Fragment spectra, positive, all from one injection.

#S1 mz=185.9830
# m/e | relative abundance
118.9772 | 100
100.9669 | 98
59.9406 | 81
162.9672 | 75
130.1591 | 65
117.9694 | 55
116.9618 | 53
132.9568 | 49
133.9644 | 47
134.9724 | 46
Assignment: Reads as inorganic or metal-containing ion. It comes off at 5.0 min.

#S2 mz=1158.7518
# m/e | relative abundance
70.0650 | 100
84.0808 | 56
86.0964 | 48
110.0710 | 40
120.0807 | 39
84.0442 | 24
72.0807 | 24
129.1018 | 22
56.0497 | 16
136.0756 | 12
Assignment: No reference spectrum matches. No formula scored well. Low-mass fragments fit 136.0756 C8H10NO+, 120.0807 C8H10N+, 110.0710 C5H8N3+, 86.0964 C5H12N+, 84.0808 C5H10N+, 84.0442 C4H6NO+, 72.0807 C4H10N+, 70.0650 C4H8N+, 56.0497 C3H6N+. It comes off at 5.0 min.

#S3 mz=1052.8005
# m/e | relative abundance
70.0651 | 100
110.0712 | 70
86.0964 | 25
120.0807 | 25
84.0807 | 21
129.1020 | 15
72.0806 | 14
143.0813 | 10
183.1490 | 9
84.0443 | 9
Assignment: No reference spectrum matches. No formula scored well. Low-mass fragments fit 143.0813 C6H11N2O2+, 129.1020 C6H13N2O+, 120.0807 C8H10N+, 110.0712 C5H8N3+, 86.0964 C5H12N+, 84.0807 C5H10N+, 84.0443 C4H6NO+, 72.0806 C4H10N+, 70.0651 C4H8N+. It comes off at 5.0 min.

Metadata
Sample origin: Mus musculus
MS platform: Q Exactive
Material: duodenum
Extract: 70% methanol
Genotype: Baat knockout
Data set: BAAT knockout mouse metabolome
Tags: Mouse, bile acid, BAAT
